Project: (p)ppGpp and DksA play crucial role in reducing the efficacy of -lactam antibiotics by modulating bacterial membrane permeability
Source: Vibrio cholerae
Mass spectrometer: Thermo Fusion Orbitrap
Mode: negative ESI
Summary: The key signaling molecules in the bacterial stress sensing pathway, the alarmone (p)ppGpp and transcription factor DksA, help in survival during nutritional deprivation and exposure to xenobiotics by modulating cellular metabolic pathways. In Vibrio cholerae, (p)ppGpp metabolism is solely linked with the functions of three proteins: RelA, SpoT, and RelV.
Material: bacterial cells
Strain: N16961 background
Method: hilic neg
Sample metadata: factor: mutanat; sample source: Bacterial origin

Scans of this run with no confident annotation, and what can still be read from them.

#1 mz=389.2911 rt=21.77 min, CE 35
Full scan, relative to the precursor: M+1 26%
[59.0135, 999] C2H3O2-;
[92.9276, 64];
[108.9015, 86];
[110.8988, 59];
[312.1869, 44];
[345.8319, 45]
Annotation: Best ion formula, uncertain: C21H41O6-. (p = 0.80)

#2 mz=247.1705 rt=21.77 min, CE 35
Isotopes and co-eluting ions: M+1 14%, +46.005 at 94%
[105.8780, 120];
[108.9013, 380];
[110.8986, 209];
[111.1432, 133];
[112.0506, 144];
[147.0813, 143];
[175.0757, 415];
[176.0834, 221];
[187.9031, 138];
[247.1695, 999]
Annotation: Best ion formula, uncertain: C16H23O2-.

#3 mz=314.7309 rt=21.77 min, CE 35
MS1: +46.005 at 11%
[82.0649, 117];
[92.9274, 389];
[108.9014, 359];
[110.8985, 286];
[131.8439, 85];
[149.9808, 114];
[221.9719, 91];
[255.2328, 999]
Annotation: Reads as inorganic or metal-containing ion. (p = 0.80)

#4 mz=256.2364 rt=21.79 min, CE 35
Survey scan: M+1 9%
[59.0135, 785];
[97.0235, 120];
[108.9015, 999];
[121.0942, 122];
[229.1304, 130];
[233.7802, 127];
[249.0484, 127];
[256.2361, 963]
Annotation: The ion is C16H31O2-. What was isolated is the M+1 isotope of that ion.

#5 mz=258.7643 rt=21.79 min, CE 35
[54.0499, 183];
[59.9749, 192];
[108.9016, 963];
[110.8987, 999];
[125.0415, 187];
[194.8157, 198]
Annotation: Reads as inorganic or metal-containing ion. A better scan would help confirm this. (p = 0.78)

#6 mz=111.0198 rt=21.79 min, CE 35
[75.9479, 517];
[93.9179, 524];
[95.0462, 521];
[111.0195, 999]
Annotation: Best ion formula, uncertain: C4H3N2O2-. Some main peaks are unassigned, so the spectrum may be mixed. The spectrum may be mixed.

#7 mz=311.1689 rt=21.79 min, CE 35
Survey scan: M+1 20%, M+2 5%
[68.9619, 57];
[121.1485, 62];
[131.0585, 64];
[131.0642, 62];
[149.8394, 70];
[183.0117, 503] C8H7O3S-;
[283.1614, 66];
[311.1682, 999] precursor
Annotation: Best ion formula, uncertain: C17H27O3S-. (p = 0.55).
Ranked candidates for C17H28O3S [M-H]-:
- 0.23 C11-LAS, CCCCCCC(CCCC)c1ccc(S(=O)(=O)O)cc1
- 0.06 4-undecan-3-ylbenzenesulfonic acid, CCCCCCCCC(CC)c1ccc(S(=O)(=O)O)cc1
- 0.05 4-undecylbenzenesulfonic acid, CCCCCCCCCCCc1ccc(S(=O)(=O)O)cc1
- 0.66 other

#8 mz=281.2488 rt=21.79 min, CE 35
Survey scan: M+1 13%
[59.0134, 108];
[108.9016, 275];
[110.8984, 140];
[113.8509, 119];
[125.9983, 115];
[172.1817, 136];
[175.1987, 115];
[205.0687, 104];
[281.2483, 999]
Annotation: The ion is C18H33O2-. A better scan would help confirm this.

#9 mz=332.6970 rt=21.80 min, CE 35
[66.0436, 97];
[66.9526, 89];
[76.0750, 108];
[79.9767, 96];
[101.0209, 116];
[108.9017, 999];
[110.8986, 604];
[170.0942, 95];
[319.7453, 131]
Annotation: Reads as inorganic or metal-containing ion. (p = 0.65)

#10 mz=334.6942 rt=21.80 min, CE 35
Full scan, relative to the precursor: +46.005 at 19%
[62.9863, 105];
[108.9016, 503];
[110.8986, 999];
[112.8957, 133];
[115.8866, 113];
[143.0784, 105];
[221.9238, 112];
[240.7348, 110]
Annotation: Reads as inorganic or metal-containing ion. (p = 0.80)

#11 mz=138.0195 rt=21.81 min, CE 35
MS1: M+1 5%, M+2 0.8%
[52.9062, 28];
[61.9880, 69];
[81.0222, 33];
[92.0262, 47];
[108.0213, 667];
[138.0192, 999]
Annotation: The ion is C6H4NO3-.

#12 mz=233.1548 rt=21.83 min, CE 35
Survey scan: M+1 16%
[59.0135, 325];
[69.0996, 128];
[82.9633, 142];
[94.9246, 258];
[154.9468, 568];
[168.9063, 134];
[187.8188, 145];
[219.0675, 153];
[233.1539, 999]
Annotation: The ion is C15H21O2-. A better scan would help confirm this. Some main peaks are unassigned, so the spectrum may be mixed.

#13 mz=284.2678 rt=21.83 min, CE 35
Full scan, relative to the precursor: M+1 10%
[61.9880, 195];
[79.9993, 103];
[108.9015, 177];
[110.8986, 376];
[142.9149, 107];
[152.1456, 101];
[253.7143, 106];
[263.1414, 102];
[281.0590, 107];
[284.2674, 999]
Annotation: Best ion formula, uncertain: C18H35O2-. What was isolated is the M+1 isotope of that ion.

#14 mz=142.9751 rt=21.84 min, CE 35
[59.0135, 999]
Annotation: Best ion formula, uncertain: C2H4ClO5-. Another ion of the same compound would help confirm this. (p = 0.83) The spectrum may be mixed.

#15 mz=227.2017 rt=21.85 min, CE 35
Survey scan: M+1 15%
[59.0135, 785] C2H3O2-;
[92.8899, 107];
[227.2012, 999] precursor
Annotation: Likely formula C14H28O2 ([M-H]-, ion C14H27O2-). A better scan would help confirm this. (p = 0.89).
Ranked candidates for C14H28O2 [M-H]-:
- 0.19 Dodecyl acetate, CCCCCCCCCCCCOC(C)=O
- 0.03 dodecan-6-yl acetate, CCCCCCC(CCCCC)OC(C)=O
- 0.78 other

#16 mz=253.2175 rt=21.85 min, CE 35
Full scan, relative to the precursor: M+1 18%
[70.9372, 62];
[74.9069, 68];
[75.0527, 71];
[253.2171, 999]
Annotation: Best ion formula, uncertain: C16H29O2-.

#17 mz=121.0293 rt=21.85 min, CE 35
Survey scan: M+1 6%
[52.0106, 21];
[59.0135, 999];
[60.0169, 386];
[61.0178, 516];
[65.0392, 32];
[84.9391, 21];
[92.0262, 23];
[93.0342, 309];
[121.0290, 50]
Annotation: Likely formula C7H6O2 ([M-H]-, ion C7H5O2-).

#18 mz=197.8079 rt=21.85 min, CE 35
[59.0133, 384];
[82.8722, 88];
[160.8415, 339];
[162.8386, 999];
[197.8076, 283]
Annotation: Reads as inorganic or metal-containing ion. (p = 0.80)

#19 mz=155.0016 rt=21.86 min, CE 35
[59.0135, 999] C2H3O2- (loss of CH4O3S);
[76.9696, 22]
Annotation: Best ion formula, uncertain: C3H7O5S-. The call may need more than this one scan. (p = 0.84).
Ranked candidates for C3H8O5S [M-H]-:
- 0.45 LLQ, O=S(=O)(O)CC(O)CO
- 0.03 2,2-dihydroxypropane-1-sulfonic acid, CC(O)(O)CS(=O)(=O)O
- 0.52 other

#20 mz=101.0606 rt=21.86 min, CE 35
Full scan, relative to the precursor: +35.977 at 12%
[58.0656, 132];
[59.0135, 999] C2H3O2- (loss of C3H6);
[60.0168, 152];
[77.0077, 135]
Annotation: Likely formula C5H10O2 ([M-H]-, ion C5H9O2-). A better scan would help confirm this. (p = 0.76)

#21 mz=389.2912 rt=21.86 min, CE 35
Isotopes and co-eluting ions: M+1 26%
[59.0135, 999] C2H3O2-;
[59.8883, 44];
[81.9265, 46];
[92.9277, 76];
[106.1159, 50];
[108.9015, 98];
[122.9153, 45];
[129.0692, 54];
[199.0184, 47];
[357.7391, 47]
Annotation: The ion is C21H41O6-. A better scan would help confirm this. (p = 0.95)

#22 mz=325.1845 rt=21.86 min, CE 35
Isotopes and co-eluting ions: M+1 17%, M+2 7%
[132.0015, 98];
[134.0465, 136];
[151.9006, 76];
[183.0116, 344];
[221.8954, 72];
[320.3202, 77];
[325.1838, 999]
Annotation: The ion is C18H29O3S-. A better scan would help confirm this.

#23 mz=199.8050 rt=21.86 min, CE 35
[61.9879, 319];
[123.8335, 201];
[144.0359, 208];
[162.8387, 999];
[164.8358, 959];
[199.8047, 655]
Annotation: Reads as inorganic or metal-containing ion. (p = 0.65)

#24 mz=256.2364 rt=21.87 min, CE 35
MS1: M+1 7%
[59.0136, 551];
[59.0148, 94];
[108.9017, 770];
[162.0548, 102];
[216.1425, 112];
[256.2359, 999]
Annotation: The ion is C16H31O2-. What was isolated is the M+1 isotope of that ion.

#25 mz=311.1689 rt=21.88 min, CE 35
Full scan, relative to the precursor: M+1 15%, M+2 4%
[69.0128, 65];
[88.9362, 59];
[97.8962, 57];
[149.1259, 58];
[183.0116, 487] C8H7O3S-;
[311.1683, 999] precursor
Annotation: Likely formula C17H28O3S ([M-H]-, ion C17H27O3S-). Likely class: Benzene and substituted derivatives. (p = 0.72).
Ranked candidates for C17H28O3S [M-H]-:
- 0.28 C11-LAS, CCCCCCC(CCCC)c1ccc(S(=O)(=O)O)cc1
- 0.11 4-undecan-3-ylbenzenesulfonic acid, CCCCCCCCC(CC)c1ccc(S(=O)(=O)O)cc1
- 0.05 4-undecylbenzenesulfonic acid, CCCCCCCCCCCc1ccc(S(=O)(=O)O)cc1
- 0.56 other

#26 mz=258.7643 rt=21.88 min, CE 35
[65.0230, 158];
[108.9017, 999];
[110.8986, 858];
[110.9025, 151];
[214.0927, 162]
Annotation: Reads as inorganic or metal-containing ion. (p = 0.65)

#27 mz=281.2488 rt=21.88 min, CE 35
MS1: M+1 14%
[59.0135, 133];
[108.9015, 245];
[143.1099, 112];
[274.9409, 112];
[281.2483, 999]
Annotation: Best ion formula, uncertain: C18H33O2-.

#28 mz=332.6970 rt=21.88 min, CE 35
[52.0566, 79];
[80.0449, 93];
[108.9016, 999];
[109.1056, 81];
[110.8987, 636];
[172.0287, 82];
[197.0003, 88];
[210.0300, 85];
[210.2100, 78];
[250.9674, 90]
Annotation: Reads as inorganic or metal-containing ion. A better scan would help confirm this. (p = 0.78)

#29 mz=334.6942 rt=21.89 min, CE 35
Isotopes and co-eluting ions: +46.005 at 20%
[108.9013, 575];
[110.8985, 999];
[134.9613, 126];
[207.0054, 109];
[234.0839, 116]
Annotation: Reads as inorganic or metal-containing ion. (p = 0.65)

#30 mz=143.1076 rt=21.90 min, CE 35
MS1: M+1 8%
[59.0135, 999] C2H3O2- (loss of C6H12);
[143.1073, 435] precursor
Annotation: Likely formula C8H16O2 ([M-H]-, ion C8H15O2-). (p = 0.79).
Ranked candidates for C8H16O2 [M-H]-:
- 0.25 Hexyl acetate, CCCCCCOC(C)=O
- 0.75 other
